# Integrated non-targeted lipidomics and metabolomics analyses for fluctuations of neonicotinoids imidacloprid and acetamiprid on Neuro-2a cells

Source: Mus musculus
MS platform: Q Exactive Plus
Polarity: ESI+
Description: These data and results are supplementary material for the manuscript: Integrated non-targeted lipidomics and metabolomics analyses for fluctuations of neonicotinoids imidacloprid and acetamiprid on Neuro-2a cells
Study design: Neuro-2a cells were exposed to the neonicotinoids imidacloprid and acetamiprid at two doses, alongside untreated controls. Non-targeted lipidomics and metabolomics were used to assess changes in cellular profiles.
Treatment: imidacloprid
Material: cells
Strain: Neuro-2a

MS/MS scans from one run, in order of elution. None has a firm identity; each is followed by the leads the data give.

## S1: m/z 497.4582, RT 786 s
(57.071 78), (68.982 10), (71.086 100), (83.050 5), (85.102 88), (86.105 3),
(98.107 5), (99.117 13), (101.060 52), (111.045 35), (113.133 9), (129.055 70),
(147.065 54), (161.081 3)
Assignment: Tentative formulas, best first: C31H61O4+ (85% of fragment height). The first would be C31H60O4 as [M+H]+. Assuming C31H61O4+: fragments: 147.065 C6H11O4+, 129.055 C6H9O3+, 113.133 C8H17+, 111.045 C6H7O2+, 101.060 C5H9O2+, 99.117 C7H15+, 85.102 C6H13+, 83.050 C5H7O+, 71.086 C5H11+, 57.071 C4H9+.

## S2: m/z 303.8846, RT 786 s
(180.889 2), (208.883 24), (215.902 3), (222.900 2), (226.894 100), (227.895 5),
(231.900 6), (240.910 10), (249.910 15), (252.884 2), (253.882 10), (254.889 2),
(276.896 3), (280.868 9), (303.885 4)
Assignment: Likely inorganic or metal-containing ion. Estimated probability 0.80.

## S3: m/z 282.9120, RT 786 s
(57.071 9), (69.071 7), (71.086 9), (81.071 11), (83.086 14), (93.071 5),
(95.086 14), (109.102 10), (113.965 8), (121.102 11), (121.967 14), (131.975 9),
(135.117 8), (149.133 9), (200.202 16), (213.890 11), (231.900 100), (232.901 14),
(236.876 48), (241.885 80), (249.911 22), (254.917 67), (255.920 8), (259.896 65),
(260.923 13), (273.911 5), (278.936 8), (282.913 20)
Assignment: Likely inorganic or metal-containing ion. Estimated probability 0.80.

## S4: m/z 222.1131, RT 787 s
(57.071 2), (58.066 34) [C3H8N+], (59.074 3), (81.071 2), (91.055 6) [C7H7+], (95.086 2),
(107.086 2), (109.102 2), (111.081 2), (119.050 56) [C8H7O+], (120.053 4), (121.065 2),
(121.102 2), (135.044 6) [C8H7O2+], (135.117 2), (149.024 21) [C8H5O3+], (153.981 4), (160.076 2),
(163.039 16) [C9H7O3+], (174.985 14), (175.963 3), (178.123 68) [C11H16NO+], (178.972 4), (179.127 8),
(189.001 2), (198.002 12), (198.978 3), (222.113 100) [C12H16NO3+ precursor]
Assignment: Best ion formula, uncertain: C12H16NO3+. Estimated probability 0.78.

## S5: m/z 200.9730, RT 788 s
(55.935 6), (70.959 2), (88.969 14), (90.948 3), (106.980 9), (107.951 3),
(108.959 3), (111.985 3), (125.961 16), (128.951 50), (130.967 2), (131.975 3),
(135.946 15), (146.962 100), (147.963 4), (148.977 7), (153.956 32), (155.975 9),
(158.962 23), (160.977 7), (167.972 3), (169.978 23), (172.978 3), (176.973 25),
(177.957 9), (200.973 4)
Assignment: Likely inorganic or metal-containing ion. Estimated probability 0.80.

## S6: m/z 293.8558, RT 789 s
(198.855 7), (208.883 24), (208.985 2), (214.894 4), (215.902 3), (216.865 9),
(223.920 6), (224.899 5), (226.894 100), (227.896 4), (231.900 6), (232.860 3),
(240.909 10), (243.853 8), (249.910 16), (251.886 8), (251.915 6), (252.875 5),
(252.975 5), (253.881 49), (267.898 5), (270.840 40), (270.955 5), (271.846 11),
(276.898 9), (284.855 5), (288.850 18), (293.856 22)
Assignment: Likely inorganic or metal-containing ion. Estimated probability 0.80.

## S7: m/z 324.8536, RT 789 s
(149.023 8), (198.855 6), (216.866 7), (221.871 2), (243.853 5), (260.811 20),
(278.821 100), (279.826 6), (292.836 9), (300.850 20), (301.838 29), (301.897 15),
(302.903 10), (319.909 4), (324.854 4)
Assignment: Likely inorganic or metal-containing ion. Estimated probability 0.80.

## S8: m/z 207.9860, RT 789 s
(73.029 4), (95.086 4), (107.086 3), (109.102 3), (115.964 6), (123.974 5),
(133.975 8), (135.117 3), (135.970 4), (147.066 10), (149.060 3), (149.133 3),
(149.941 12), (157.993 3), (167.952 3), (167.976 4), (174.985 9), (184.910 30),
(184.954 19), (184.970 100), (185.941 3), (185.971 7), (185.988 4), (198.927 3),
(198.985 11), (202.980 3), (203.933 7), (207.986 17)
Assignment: Likely inorganic or metal-containing ion. A better scan would help confirm this. Estimated probability 0.78.

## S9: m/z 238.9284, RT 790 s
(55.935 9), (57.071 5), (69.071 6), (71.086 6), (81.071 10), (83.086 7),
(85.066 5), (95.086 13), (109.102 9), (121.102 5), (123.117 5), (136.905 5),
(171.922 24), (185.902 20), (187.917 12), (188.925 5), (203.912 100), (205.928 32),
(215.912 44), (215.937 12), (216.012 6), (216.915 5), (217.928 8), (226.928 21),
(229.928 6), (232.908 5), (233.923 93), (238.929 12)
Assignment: Unknown.

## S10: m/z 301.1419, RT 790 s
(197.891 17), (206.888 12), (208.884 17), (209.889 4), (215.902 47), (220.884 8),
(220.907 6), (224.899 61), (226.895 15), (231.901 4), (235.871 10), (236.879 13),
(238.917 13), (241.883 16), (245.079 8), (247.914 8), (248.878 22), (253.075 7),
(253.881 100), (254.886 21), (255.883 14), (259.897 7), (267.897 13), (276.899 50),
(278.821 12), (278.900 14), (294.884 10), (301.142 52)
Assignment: Best ion formula, uncertain: C16H22NaO4+. This ion alone may not settle the call. Much of the strong signal is not assigned to this ion.

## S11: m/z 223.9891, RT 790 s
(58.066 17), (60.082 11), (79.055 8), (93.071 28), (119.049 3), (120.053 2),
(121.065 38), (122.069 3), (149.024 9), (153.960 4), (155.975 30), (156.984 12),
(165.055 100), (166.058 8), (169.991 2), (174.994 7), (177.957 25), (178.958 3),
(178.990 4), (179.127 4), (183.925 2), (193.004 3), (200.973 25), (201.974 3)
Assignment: Likely inorganic or metal-containing ion. A better scan would help confirm this. Estimated probability 0.78.

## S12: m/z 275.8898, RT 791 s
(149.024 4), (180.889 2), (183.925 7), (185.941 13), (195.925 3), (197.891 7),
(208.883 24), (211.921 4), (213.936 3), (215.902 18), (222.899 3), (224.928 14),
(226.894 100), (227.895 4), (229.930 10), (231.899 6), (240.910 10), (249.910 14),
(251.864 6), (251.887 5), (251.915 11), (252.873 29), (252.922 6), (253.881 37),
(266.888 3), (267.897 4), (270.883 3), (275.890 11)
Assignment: Likely inorganic or metal-containing ion. Estimated probability 0.80.

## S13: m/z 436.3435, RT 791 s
(57.071 10) [C4H9+], (71.086 15) [C5H11+], (98.106 9), (125.030 2), (144.961 2), (149.024 100) [C8H5O3+],
(150.027 5), (167.034 15) [C8H7O4+], (190.110 2), (226.894 4), (319.294 3), (368.893 4)
Assignment: Likely formula C26H42O4 ([M+NH4]+, ion C26H46NO4+). Estimated probability 0.91.
Candidates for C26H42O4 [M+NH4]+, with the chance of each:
- Dinonyl phthalate, CCCCCCCCCOC(=O)c1ccccc1C(=O)OCCCCCCCCC, p=11%
- Octyl decyl phthalate, CCCCCCCCCCOC(=O)c1ccccc1C(=O)OCCCCCCCC, p=5%
- 1-O-heptyl 2-O-undecyl benzene-1,2-dicarboxylate, CCCCCCCCCCCOC(=O)c1ccccc1C(=O)OCCCCCCC, p=4%
- bis(2-ethylheptyl) benzene-1,2-dicarboxylate, CCCCCC(CC)COC(=O)c1ccccc1C(=O)OCC(CC)CCCCC, p=3%
- not listed, p=77%

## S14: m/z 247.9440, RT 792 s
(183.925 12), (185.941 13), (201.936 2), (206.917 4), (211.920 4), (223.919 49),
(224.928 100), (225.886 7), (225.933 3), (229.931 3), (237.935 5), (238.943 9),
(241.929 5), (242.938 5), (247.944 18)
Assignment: Likely inorganic or metal-containing ion. Estimated probability 0.80.

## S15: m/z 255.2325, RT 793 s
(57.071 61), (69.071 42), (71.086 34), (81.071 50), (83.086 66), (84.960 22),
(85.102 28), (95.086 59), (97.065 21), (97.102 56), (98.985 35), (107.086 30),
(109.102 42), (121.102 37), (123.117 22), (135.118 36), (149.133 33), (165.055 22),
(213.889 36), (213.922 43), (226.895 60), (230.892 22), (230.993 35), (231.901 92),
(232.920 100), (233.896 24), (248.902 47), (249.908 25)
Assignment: The ion is C16H31O2+. Possibly formed in the source.

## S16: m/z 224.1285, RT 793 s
(58.066 11) [C3H8N+], (60.082 6) [C3H10N+], (79.055 5) [C6H7+], (93.071 17) [C7H9+], (119.050 2), (120.052 1),
(121.065 23) [C8H9O+], (122.069 2), (149.024 7), (153.959 2), (155.975 16), (156.984 6),
(165.055 62) [C9H9O3+], (166.058 5), (174.994 4), (177.957 13), (178.959 1), (178.991 2),
(179.127 2), (183.925 2), (185.941 2), (193.005 2), (200.973 14), (201.974 2),
(224.129 100) [C12H18NO3+ precursor]
Assignment: Best ion formula, uncertain: C12H18NO3+. Estimated probability 0.76.

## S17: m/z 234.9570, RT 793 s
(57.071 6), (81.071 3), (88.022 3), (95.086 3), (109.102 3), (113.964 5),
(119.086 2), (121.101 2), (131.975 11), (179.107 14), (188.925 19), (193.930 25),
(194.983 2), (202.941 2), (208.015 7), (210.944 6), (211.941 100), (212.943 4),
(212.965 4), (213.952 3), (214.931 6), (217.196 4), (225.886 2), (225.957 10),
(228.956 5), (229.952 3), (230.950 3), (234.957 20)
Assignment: Likely inorganic or metal-containing ion. Estimated probability 0.80.

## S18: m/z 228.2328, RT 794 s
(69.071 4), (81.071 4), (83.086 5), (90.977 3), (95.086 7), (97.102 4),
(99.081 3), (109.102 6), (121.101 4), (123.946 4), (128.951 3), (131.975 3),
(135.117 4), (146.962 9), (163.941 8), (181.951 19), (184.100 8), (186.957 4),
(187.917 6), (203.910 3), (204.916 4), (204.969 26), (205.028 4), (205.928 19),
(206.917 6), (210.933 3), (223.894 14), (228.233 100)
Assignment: Best ion formula, uncertain: C14H30NO+.

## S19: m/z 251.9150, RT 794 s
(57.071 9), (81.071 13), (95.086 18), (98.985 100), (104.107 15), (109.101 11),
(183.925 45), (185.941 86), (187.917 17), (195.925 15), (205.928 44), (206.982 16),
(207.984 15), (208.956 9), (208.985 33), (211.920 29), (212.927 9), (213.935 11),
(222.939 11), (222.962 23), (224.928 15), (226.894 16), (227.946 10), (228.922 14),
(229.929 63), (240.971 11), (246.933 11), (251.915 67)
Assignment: Likely inorganic or metal-containing ion. Estimated probability 0.80.
